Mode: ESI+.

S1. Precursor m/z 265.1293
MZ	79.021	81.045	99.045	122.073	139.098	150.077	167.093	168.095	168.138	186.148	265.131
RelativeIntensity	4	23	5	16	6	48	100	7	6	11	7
assignment	-	C4H5N2+ (C8H12N2O3 lost)	C5H7O2+ (C7H10N4O lost)	C8H10O+•	C6H11N4+ (C6H6O3 lost)	-	C7H11N4O+ (C5H6O2 lost)	-	-	-	C12H17N4O3+ precursor
ID: Tentative composition C12H17N4O3+. A better scan would help confirm this. (p = 0.71). Eluted at 1.0 min.

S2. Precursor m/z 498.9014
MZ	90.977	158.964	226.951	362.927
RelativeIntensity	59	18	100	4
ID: Likely salt cluster ion: C7H3O10F6Na6+. (p = 0.96). Eluted at 0.5 min.

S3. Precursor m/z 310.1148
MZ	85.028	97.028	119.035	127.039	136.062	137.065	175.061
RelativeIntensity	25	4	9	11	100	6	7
assignment	C4H5O2+	-	C5H3N4+ (C7H13NO5 lost)	C6H7O3+ (C6H9N5O2 lost)	C5H6N5+ (C7H10O5 lost)	-	C8H7N4O+ (C4H9NO4 lost)
ID: Tentatively CC(=O)OC1C(CO)OC(n2cnc3c(N)ncnc32)C1O or a related isomer (C12H15N5O5, [M+H]+). Likely class: Purine nucleosides. (p = 0.51). Eluted at 1.1 min.
Chance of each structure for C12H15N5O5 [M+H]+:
- CC(=O)OC1C(O)C(CO)OC1n1cnc2c(N)ncnc21 (0.24)
- CC(=O)OC1C(CO)OC(n2cnc3c(N)ncnc32)C1O (0.16)
- none of these (0.60)

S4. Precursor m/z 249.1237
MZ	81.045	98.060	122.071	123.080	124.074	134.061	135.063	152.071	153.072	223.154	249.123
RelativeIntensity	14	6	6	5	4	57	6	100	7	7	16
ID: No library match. Candidate ion formulas, none certain: C13H17N2O3+ 0.45. Low-mass fragments fit 152.071 C8H10NO2+, 81.045 C4H5N2+. Eluted at 1.3 min.

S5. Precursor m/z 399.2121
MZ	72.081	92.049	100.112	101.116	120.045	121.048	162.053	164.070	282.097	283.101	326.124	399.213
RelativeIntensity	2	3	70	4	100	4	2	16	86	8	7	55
assignment	-	-	C6H14N+	-	C7H6NO+	-	-	C9H10NO2+	C13H16NO6+ (C6H15NO lost)	-	C15H20NO7+ (C4H11N lost)	C19H31N2O7+ precursor
ID: [M+H]+ of C19H30N2O7; best candidate, uncertain: CCN(CC)CCOC(=O)c1ccc(NC2OC(CO)C(O)C(O)C2O)cc1. Likely class: Benzene and substituted derivatives. (p = 0.68). Eluted at 0.9 min.
Chance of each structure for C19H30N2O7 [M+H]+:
- CCN(CC)CCOC(=O)c1ccc(NC2OC(CO)C(O)C(O)C2O)cc1 (0.68)
- none of these (0.32)

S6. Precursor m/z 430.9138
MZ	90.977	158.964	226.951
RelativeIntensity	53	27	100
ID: Reads as inorganic or metal-containing ion. (p = 0.80). Eluted at 0.5 min.

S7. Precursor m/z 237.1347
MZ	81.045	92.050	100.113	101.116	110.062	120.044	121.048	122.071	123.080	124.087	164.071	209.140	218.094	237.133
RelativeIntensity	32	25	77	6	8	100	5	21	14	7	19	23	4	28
assignment	C4H5N2+ (C7H12N2O2 lost)	C6H6N+ (C5H11N3O2 lost)	C6H14N+ (C5H3N3O2 lost)	-	-	C7H6NO+ (C4H11N3O lost)	-	C6H8N3+ (C5H9NO2 lost)	C8H11O+ (C3H6N4O lost)	C6H10N3+ (C5H7NO2 lost)	C9H10NO2+ (C2H7N3 lost)	C10H17N4O+ (CO lost)	-	C11H17N4O2+ precursor
ID: Tentative composition C11H17N4O2+. This ion alone may not settle the call. (p = 0.61). Eluted at 0.7 min.

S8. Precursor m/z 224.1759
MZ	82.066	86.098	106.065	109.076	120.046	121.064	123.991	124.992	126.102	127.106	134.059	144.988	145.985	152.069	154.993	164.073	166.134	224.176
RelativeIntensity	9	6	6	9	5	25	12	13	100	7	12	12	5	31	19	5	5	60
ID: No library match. Formula: undetermined. Low-mass fragments fit 109.076 C6H9N2+, 106.065 C7H8N+, 82.066 C5H8N+. Eluted at 1.7 min.

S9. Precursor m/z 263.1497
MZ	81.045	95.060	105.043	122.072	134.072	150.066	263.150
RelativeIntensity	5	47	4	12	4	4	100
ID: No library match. Candidate ion formulas, none certain: C13H19N4O2+ 0.69. Assuming C13H19N4O2+: fragments: 150.066 C7H8N3O+, 134.072 C7H8N3+, 122.072 C6H8N3+, 105.043 C6H5N2+, 95.060 C5H7N2+, 81.045 C4H5N2+. Eluted at 2.4 min.

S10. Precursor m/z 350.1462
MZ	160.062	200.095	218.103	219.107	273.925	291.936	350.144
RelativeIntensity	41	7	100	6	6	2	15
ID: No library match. Candidate ion formulas, none certain: C13H25N3O6P+ 0.12. Mass differences fit C5H8O4 to 218.103. Eluted at 1.5 min.

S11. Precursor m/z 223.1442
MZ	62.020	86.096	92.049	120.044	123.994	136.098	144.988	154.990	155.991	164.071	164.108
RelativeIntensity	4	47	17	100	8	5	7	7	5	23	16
assignment	-	C5H12N+ (C7H7NO2 lost)	C6H6N+ (C6H13NO2 lost)	C7H6NO+ (C5H13NO lost)	-	-	-	-	-	C9H10NO2+ (C3H9N lost)	C10H14NO+ (C2H5NO lost)
ID: Tentative composition C12H19N2O2+. Likely class: Benzene and substituted derivatives. (p = 0.84). Eluted at 1.5 min.

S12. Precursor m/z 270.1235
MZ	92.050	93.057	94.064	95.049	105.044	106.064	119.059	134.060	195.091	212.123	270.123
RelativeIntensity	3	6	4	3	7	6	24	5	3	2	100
assignment	C6H6N+ (C9H10N2O2 lost)	C6H7N+•	C6H8N+ (C9H8N2O2 lost)	C6H7O+ (C9H9N3O lost)	C6H5N2+ (C9H11NO2 lost)	C7H8N+ (C8H8N2O2 lost)	C7H7N2+ (C8H9NO2 lost)	C8H8NO+ (C7H8N2O lost)	C13H11N2+ (C2H5NO2 lost)	-	C15H16N3O2+ precursor
ID: Likely formula C15H15N3O2 ([M+H]+, ion C15H16N3O2+). (p = 0.86). Eluted at 2.6 min.
Chance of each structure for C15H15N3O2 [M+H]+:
- NC(=NOCC(=O)Nc1ccccc1)c1ccccc1 (0.18)
- none of these (0.82)

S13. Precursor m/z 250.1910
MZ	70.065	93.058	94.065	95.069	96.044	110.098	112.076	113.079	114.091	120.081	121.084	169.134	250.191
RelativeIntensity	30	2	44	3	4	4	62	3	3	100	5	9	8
assignment	C4H8N+ (C10H16N2O lost)	-	C6H8N+ (C8H16N2O lost)	-	-	-	C6H10NO+ (C8H14N2 lost)	-	-	C8H10N+ (C6H14N2O lost)	-	C9H17N2O+ (C5H7N lost)	C14H24N3O+ precursor
ID: Likely formula C14H23N3O ([M+H]+, ion C14H24N3O+). (p = 0.78). Eluted at 2.2 min.

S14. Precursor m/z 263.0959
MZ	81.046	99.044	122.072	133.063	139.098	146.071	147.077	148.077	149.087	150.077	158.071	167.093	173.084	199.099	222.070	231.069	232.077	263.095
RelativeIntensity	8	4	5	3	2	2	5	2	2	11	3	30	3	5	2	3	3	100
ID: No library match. Candidate ion formulas, none certain: C12H15N4OS+ 0.11. Eluted at 1.0 min.

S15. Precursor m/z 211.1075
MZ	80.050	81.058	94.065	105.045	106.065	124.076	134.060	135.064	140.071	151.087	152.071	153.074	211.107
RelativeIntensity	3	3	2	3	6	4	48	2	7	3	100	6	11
assignment	-	-	-	-	C7H8N+ (C3H7NO3 lost)	-	C8H8NO+ (C2H7NO2 lost)	-	C7H10NO2+ (C3H5NO lost)	-	C8H10NO2+ (C2H5NO lost)	-	C10H15N2O3+ precursor
ID: [M+H]+ of C10H14N2O3; best candidate, uncertain: CC(=O)NCc1c(CO)cnc(C)c1O. Likely class: Pyridines and derivatives. (p = 0.65). Eluted at 0.9 min.
Chance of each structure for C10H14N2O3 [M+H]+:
- CC(=O)NCc1c(CO)cnc(C)c1O (0.65)
- CC(=O)NCc1c(C)cc(C)n(O)c1=O (0.04)
- CC(=O)OCc1cnc(C)c(O)c1CN (0.04)
- none of these (0.27)

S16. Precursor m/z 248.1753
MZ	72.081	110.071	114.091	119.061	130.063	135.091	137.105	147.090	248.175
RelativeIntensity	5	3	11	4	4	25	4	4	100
assignment	C4H10N+ (C10H12N2O lost)	C5H8N3+ (C9H14O lost)	C6H12NO+ (C8H10N2 lost)	C7H7N2+ (C7H15NO lost)	-	C8H11N2+ (C6H11NO lost)	-	C9H11N2+ (C5H11NO lost)	C14H22N3O+ precursor
ID: Tentative composition C14H22N3O+. (p = 0.55). Eluted at 1.5 min.
Chance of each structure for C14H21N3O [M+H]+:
- 3-(3-amino-5-methylanilino)-1-pyrrolidin-1-ylpropan-1-one, Cc1cc(N)cc(NCCC(=O)N2CCCC2)c1 (0.10)
- 3-(3-amino-4-methylanilino)-1-pyrrolidin-1-ylpropan-1-one, Cc1ccc(NCCC(=O)N2CCCC2)cc1N (0.04)
- none of these (0.86)

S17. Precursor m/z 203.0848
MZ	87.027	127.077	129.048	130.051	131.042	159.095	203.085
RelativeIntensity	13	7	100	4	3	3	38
assignment	C4H7S+ (C4H8N2O2 lost)	-	C5H9N2S+ (C3H6O2 lost)	-	-	-	C8H15N2O2S+ precursor
ID: Likely formula C8H14N2O2S ([M+H]+, ion C8H15N2O2S+). Likely class: Carboxylic acids and derivatives. (p = 0.78). Eluted at 1.7 min.

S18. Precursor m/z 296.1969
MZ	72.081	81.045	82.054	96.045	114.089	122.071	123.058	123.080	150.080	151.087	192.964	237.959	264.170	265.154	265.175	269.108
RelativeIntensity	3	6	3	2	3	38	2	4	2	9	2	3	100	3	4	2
assignment	-	C4H5N2+	-	-	-	C6H8N3+ (C9H18O3 lost)	-	-	-	-	-	-	C14H22N3O2+ (CH4O lost)	-	-	-
ID: Tentative composition C15H26N3O3+. (p = 0.65). Eluted at 0.8 min.

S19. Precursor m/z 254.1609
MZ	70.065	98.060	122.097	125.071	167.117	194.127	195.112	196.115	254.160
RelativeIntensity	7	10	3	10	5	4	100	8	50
assignment	C4H8N+ (C7H12N4O2 lost)	C5H8NO+ (C6H12N4O lost)	-	C6H9N2O+ (C5H11N3O lost)	C9H15N2O+ (C2H5N3O lost)	C10H16N3O+ (CH4N2O lost)	C10H15N2O2+ (CH5N3 lost)	-	C11H20N5O2+ precursor
ID: Tentatively Verpacamide A, NC(N)=NCCCC1NC(=O)C2CCCN2C1=O or a related isomer (C11H19N5O2, [M+H]+). Likely class: Carboxylic acids and derivatives. (p = 0.59). Eluted at 0.8 min.
Chance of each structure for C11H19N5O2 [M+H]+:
- Verpacamide A, NC(N)=NCCCC1NC(=O)C2CCCN2C1=O (0.59)
- none of these (0.41)

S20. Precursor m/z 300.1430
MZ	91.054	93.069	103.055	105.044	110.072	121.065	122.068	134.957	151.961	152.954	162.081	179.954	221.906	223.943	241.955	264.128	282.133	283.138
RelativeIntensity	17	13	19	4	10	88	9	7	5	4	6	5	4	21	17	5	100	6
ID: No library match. Formula: undetermined. Mass differences fit H2O to 282.133. Low-mass fragments fit 121.065 C8H9O+, 93.069 C7H9+, 91.054 C7H7+. Often a marker: 91.054 (benzyl or tropylium); isomers are possible. Eluted at 0.8 min.

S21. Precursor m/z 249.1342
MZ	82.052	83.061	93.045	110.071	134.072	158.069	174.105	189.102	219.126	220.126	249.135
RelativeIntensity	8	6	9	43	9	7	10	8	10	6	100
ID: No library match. Candidate ion formulas, none certain: C12H17N4O2+ 0.24. Low-mass fragments fit 83.061 C4H7N2+. Eluted at 0.9 min.

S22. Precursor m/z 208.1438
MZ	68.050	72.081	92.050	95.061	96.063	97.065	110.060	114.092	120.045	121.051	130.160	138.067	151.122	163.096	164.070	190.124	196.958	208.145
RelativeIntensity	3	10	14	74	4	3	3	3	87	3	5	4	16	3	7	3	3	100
assignment	-	C4H10N+ (C7H8N2O lost)	C6H6N+ (C5H12N2O lost)	C5H7N2+ (C6H11NO lost)	-	-	-	-	C7H6NO+ (C4H12N2 lost)	-	-	C6H8N3O+ (C5H10 lost)	C9H15N2+ (C2H3NO lost)	-	-	-	-	C11H18N3O+ precursor
ID: Likely formula C11H17N3O ([M+H]+, ion C11H18N3O+). (p = 0.74). Eluted at 2.9 min.
Chance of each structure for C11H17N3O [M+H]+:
- 2-amino-N-(4-aminobutyl)benzamide, NCCCCNC(=O)c1ccccc1N (0.12)
- 4-amino-N-(4-aminobutyl)benzamide, NCCCCNC(=O)c1ccc(N)cc1 (in silico) (0.03)
- NCCCCNC(=O)Cc1ccccn1 (in silico) (0.03)
- none of these (0.82)

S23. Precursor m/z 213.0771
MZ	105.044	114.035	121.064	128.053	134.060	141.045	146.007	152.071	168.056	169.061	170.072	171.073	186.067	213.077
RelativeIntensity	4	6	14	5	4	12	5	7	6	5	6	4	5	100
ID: Tentative composition C11H9N4O+. A better scan would help confirm this. Eluted at 0.7 min.

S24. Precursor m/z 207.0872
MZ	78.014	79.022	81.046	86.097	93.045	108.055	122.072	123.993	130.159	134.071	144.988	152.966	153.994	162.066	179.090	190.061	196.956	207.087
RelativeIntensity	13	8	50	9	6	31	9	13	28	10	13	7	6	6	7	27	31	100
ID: Tentative composition C9H11N4O2+. Eluted at 0.7 min.

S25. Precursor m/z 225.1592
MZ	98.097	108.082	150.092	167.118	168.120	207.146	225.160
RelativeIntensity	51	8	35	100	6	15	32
assignment	C6H12N+ (C6H9NO2 lost)	-	C9H12NO+ (C3H9NO lost)	C9H15N2O+ (C3H6O lost)	-	-	C12H21N2O2+ precursor
ID: Likely formula C12H20N2O2 ([M+H]+, ion C12H21N2O2+). (p = 0.70). Eluted at 2.9 min.

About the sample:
Organism: Streptomyces sp. BRA-346
MS platform: ESI-qQTOF Impact II
Sample metadata: medium: A1 medium; dose: 100 uM; treatment: procaine
Title: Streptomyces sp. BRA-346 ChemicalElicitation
